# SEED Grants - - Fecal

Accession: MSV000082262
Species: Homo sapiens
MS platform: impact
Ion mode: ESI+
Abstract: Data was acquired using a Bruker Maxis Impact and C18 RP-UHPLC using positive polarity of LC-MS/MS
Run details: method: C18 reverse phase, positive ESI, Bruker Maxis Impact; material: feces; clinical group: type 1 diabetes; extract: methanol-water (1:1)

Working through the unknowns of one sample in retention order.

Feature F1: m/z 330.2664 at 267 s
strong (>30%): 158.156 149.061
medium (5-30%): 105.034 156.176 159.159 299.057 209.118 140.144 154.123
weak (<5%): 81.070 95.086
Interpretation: Ion formula C18H36NO4+; adduct and structure open. A better scan would help confirm this. Some main peaks are unassigned, so the spectrum may be mixed.

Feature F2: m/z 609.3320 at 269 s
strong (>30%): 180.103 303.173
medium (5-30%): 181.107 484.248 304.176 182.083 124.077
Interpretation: C33H45N4O7+; most likely C33H44N4O7 as [M+H]+. No structure assigned. Likely class: Tetrapyrroles and derivatives. Confidence 0.87.
Candidates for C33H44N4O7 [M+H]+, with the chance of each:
  30% CCC1=C(C)C(Cc2[nH]c(Cc3[nH]c(CC4NC(=O)C(C)=C4CCO)c(C)c3CCC(=O)O)c(CCC(=O)O)c2C)NC1=O
  4% CC=C1C(=O)NC(Cc2[nH]c(Cc3[nH]c(=CC4NC(=O)C(C)C4CC)c(=CO)c3CCC(=O)O)c(CCC(=O)O)c2C)C1C
  4% CCC1C(=O)NC(Cc2[nH]c(Cc3[nH]c(C=C4NC(=O)C(C)C4CC)c(C)c3CCC(=O)O)c(CCC(=O)O)c2C)C1=CO
  62% not listed
Peaks:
  124.077 = C7H10NO+
  180.103 = C10H14NO2+
  182.083 = C9H12NO3+

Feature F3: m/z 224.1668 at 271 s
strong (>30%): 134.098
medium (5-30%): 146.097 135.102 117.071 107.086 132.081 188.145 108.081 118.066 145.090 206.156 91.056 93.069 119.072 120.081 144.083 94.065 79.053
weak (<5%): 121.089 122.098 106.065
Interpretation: Ion formula probably C13H22NO2+. A better scan would help confirm this. Confidence 0.73.
Peaks:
  79.053 = C6H7+
  93.069 = C7H9+
  94.065 = C6H8N+
  106.065 = C7H8N+
  107.086 = C8H11+
  108.081 = C7H10N+
  117.071 = C9H9+
  118.066 = C8H8N+
  120.081 = C8H10N+
  122.098 = C8H12N+
  134.098 = C9H12N+ (loss of C4H10O2)
  146.097 = C10H12N+ (loss of C3H10O2)
  188.145 = C13H18N+ (loss of 2 H2O)
  206.156 = C13H20NO+ (loss of H2O)

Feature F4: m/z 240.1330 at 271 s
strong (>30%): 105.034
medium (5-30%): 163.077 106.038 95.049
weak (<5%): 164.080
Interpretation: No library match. Ranked ion formulas (unconfirmed): C11H18N3O3+ 0.26.

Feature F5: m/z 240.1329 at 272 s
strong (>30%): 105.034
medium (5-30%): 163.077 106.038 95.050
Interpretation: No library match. Ranked ion formulas (unconfirmed): C11H18N3O3+ 0.27.

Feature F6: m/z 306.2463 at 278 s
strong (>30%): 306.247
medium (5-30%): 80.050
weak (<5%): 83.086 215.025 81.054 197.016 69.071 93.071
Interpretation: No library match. Ranked ion formulas (unconfirmed): C19H32NO2+ 0.38. Fragments with one fitting formula: 80.050 C5H6N+.

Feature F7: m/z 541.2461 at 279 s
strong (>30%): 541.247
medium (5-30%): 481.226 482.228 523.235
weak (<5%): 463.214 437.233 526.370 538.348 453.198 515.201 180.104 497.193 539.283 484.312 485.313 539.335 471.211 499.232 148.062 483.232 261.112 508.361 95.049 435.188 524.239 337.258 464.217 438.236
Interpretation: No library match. Formula: undetermined. Precursor loses H2O to 523.235, C2H4O2 to 481.226.

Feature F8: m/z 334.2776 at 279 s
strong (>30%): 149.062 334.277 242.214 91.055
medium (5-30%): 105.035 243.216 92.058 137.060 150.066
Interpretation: C21H36NO2+; most likely C21H36NO2 as [M]+. No structure assigned. Some main peaks are unassigned, so the spectrum may be mixed.

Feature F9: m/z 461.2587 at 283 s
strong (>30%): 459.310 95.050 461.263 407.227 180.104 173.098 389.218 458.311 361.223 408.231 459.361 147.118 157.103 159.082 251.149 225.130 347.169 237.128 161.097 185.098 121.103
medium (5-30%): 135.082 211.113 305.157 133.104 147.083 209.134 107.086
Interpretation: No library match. Formula: undetermined. Precursor loses 3 H2O to 407.227. Fragments with one fitting formula: 121.103 C9H13+, 107.086 C8H11+.

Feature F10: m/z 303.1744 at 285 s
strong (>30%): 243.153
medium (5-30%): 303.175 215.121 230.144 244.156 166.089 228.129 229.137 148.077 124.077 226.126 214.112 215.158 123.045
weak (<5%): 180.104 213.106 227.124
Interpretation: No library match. Ranked ion formulas (unconfirmed): C14H27N2O3S+ 0.75. The first would be C14H26N2O3S as [M+H]+. If C14H27N2O3S+: fragments: 243.153 C12H23N2OS+, 229.137 C11H21N2OS+, 227.124 C11H19N2OS+, 226.126 C12H20NOS+, 215.158 C11H23N2S+, 215.121 C10H19N2OS+, 213.106 C10H17N2OS+, 180.104 C7H18NO2S+, 166.089 C6H16NO2S+, 124.077 C7H10NO+, 123.045 C7H7O2+. Precursor loses C2H4O2 to 243.153.

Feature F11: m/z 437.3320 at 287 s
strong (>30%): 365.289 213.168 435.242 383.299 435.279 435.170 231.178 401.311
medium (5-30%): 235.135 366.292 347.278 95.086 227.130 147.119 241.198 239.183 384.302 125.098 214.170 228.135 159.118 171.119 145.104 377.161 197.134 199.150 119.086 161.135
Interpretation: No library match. Formula: undetermined. Precursor loses 2 H2O to 401.311, 3 H2O to 383.299. Fragments with one fitting formula: 95.086 C7H11+.

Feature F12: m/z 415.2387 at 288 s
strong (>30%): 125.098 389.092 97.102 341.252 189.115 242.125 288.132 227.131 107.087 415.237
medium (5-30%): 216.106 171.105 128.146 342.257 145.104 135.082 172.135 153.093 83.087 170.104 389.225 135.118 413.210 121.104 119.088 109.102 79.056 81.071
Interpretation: Ion formula probably C21H35O8+. A better scan would help confirm this. Some main peaks are unassigned, so the spectrum may be mixed.

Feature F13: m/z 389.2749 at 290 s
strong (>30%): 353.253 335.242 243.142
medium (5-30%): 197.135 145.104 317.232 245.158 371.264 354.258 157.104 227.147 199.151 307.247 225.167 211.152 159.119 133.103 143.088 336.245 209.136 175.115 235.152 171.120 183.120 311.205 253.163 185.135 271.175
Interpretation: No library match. Ranked ion formulas (unconfirmed): C21H41O4S+ 0.16. Precursor loses H2O to 371.264, 2 H2O to 353.253, 3 H2O to 335.242.

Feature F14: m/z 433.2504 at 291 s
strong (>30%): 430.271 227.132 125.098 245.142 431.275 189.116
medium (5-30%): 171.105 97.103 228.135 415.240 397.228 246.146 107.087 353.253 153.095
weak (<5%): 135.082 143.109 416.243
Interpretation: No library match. Formula: undetermined. Precursor loses H2O to 415.240. Fragments with one fitting formula: 107.087 C8H11+.

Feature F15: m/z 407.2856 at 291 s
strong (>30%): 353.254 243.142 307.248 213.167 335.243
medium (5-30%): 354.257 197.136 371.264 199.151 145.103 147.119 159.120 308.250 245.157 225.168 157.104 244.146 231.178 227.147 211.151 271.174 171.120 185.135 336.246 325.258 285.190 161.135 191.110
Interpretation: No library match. Formula: undetermined. Precursor loses 2 H2O to 371.264, 3 H2O to 353.254.

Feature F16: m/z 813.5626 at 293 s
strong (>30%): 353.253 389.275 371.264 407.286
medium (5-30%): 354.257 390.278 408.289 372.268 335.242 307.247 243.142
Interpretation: Ion formula C48H77O10+; adduct and structure open.

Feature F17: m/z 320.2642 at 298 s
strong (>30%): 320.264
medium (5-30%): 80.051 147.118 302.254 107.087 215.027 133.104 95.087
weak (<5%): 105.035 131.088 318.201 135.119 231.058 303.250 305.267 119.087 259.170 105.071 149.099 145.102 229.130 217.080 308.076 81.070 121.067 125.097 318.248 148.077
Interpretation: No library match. Formula: undetermined. Precursor loses H2O to 302.254. Fragments with one fitting formula: 107.087 C8H11+, 95.087 C7H11+, 80.051 C5H6N+.

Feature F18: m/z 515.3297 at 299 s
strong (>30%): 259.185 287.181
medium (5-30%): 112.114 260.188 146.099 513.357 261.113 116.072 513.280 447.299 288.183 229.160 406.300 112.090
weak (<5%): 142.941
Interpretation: Ion formula probably C28H43N4O5+. A better scan would help confirm this. Some main peaks are unassigned, so the spectrum may be mixed.

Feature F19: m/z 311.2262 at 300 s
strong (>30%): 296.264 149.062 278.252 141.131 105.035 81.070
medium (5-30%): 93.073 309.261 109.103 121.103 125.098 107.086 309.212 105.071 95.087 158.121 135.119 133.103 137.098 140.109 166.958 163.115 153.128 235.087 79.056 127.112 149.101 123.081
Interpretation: Ion formula probably C18H31O4+. A better scan would help confirm this. Some main peaks are unassigned, so the spectrum may be mixed.
